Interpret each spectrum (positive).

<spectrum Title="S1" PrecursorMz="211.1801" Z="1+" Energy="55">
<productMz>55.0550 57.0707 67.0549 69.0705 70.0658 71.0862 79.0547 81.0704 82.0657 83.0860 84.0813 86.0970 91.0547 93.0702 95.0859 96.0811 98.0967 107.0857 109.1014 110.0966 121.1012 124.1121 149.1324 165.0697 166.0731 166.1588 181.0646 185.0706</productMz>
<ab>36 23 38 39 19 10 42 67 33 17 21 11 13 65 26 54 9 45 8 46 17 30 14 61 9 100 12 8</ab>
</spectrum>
Ion formula probably C12H23N2O+. This spectrum alone may not be enough to confirm it. It comes off at 6.7 min.
Peaks: 55.0550 C4H7+ | 57.0707 C4H9+ | 67.0549 C5H7+ | 69.0705 C5H9+ | 70.0658 C4H8N+ | 71.0862 C5H11+ | 79.0547 C6H7+ | 81.0704 C6H9+ | 82.0657 C5H8N+ | 83.0860 C6H11+ | 84.0813 C5H10N+ | 86.0970 C5H12N+ | 91.0547 C7H7+ | 93.0702 C7H9+ | 95.0859 C7H11+ | 96.0811 C6H10N+ | 98.0967 C6H12N+ | 107.0857 C8H11+ | 109.1014 C8H13+ | 110.0966 C7H12N+ | 121.1012 C9H13+ loss of C3H10N2O | 124.1121 C8H14N+ loss of C4H9NO | 149.1324 C11H17+ loss of CH6N2O | 166.1588 C11H20N+ loss of CH3NO

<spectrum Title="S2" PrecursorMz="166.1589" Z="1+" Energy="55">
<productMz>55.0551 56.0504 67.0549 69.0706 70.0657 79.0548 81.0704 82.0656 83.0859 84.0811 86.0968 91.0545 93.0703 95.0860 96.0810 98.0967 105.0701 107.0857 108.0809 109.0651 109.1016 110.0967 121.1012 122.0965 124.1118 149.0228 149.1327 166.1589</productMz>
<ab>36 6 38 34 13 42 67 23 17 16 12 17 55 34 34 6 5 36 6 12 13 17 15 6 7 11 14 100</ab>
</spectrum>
Ion formula probably C11H20N+. This spectrum alone may not be enough to confirm it. It comes off at 6.7 min.
Peaks: 55.0551 C4H7+ | 56.0504 C3H6N+ | 67.0549 C5H7+ loss of C6H13N | 69.0706 C5H9+ loss of C6H11N | 70.0657 C4H8N+ loss of C7H12 | 79.0548 C6H7+ loss of C5H13N | 81.0704 C6H9+ loss of C5H11N | 82.0656 C5H8N+ loss of C6H12 | 83.0859 C6H11+ loss of C5H9N | 84.0811 C5H10N+ loss of C6H10 | 86.0968 C5H12N+ loss of C6H8 | 91.0545 C7H7+ loss of C4H13N | 93.0703 C7H9+ loss of C4H11N | 95.0860 C7H11+ loss of C4H9N | 96.0810 C6H10N+ loss of C5H10 | 98.0967 C6H12N+ loss of C5H8 | 107.0857 C8H11+ loss of C3H9N | 108.0809 C7H10N+ loss of C4H10 | 109.1016 C8H13+ loss of C3H7N | 110.0967 C7H12N+ loss of C4H8 | 121.1012 C9H13+ loss of C2H7N | 122.0965 C8H12N+ loss of C3H8 | 124.1118 C8H14N+ loss of C3H6 | 149.1327 C11H17+ loss of NH3 | 166.1589 C11H20N+ precursor

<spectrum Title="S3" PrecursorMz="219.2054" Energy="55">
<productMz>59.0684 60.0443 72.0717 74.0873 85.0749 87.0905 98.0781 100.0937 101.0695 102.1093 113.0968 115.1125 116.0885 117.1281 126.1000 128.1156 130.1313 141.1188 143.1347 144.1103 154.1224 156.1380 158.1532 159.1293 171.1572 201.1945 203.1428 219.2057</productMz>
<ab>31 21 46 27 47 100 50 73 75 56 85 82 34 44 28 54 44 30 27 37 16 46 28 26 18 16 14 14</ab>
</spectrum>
Neutral losses: H2O to 201.1945. By mass alone: 60.0443 C2H6NO+. It comes off at 6.8 min.

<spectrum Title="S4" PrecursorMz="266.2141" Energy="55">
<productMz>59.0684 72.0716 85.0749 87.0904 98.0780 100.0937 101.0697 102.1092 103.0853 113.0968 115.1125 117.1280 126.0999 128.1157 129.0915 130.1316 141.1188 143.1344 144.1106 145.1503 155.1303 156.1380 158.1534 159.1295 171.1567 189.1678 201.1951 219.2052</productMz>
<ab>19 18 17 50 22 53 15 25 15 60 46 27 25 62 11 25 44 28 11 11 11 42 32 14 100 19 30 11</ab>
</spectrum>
By mass alone: 117.1280 C7H17O+. It comes off at 6.8 min.

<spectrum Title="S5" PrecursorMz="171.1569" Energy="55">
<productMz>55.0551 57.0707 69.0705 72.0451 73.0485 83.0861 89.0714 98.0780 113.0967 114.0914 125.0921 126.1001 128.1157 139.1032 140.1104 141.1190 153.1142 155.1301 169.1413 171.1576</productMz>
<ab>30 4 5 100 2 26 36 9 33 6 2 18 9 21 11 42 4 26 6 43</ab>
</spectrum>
Unknown. The spectrum may be mixed. It comes off at 6.8 min.

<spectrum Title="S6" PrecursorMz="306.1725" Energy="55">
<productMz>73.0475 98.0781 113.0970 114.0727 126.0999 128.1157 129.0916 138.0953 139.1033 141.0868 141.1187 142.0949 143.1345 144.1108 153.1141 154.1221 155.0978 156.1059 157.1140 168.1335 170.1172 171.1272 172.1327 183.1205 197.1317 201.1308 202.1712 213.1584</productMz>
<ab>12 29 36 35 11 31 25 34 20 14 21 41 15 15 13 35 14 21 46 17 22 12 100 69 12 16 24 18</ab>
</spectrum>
By mass alone: 153.1141 C7H13N4+, 129.0916 C7H13O2+. It comes off at 6.9 min.

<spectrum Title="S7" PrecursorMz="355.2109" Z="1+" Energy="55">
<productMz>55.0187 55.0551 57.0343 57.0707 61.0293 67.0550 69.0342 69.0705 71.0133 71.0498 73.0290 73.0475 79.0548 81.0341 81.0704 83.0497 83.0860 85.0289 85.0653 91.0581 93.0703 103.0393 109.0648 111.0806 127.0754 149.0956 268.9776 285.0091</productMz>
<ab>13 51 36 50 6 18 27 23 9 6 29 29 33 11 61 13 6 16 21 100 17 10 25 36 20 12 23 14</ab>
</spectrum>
Ion formula probably C19H31O6+. It comes off at 7.0 min.
Peaks: 55.0187 C3H3O+ | 55.0551 C4H7+ | 57.0343 C3H5O+ | 57.0707 C4H9+ | 61.0293 C2H5O2+ | 67.0550 C5H7+ | 69.0342 C4H5O+ | 69.0705 C5H9+ | 71.0133 C3H3O2+ | 71.0498 C4H7O+ | 73.0290 C3H5O2+ | 79.0548 C6H7+ | 81.0341 C5H5O+ | 81.0704 C6H9+ | 83.0497 C5H7O+ | 83.0860 C6H11+ | 85.0289 C4H5O2+ | 85.0653 C5H9O+ | 93.0703 C7H9+ | 103.0393 C4H7O3+ | 109.0648 C7H9O+ | 111.0806 C7H11O+ | 127.0754 C7H11O2+ | 149.0956 C10H13O+

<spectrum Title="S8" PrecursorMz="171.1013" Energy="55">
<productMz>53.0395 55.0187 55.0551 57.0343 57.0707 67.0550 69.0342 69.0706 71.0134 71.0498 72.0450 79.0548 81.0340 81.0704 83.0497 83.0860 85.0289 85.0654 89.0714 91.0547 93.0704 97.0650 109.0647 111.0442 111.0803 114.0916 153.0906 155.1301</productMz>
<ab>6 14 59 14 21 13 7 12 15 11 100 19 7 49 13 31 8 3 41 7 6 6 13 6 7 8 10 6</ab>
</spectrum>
Composition C9H15O3+; not identified further. It comes off at 7.0 min.
Peaks: 53.0395 C4H5+ | 55.0187 C3H3O+ | 55.0551 C4H7+ | 57.0343 C3H5O+ | 57.0707 C4H9+ | 67.0550 C5H7+ | 69.0342 C4H5O+ | 69.0706 C5H9+ | 71.0134 C3H3O2+ | 71.0498 C4H7O+ | 79.0548 C6H7+ loss of C3H8O3 | 81.0340 C5H5O+ loss of C4H10O2 | 81.0704 C6H9+ loss of C3H6O3 | 83.0497 C5H7O+ loss of C4H8O2 | 83.0860 C6H11+ loss of C3H4O3 | 85.0289 C4H5O2+ loss of C5H10O | 91.0547 C7H7+ loss of C2H8O3 | 93.0704 C7H9+ loss of C2H6O3 | 97.0650 C6H9O+ loss of C3H6O2 | 109.0647 C7H9O+ loss of C2H6O2 | 111.0442 C6H7O2+ loss of C3H8O | 111.0803 C7H11O+ loss of C2H4O2 | 153.0906 C9H13O2+ loss of H2O

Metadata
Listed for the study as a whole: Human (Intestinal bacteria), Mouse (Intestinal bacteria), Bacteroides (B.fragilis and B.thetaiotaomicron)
MS platform: Thermo Q-Exactive HF
Sample: material: culture medium supernatant; method: Fmoc-derivatization-LC-HRMS; time: 24 h; treatment: 13C-labelled inulin tracer
Title: Investigation of polyamine biosynthesis and metabolism in gut microbiome by stale isotope resolved metabolomics
Repository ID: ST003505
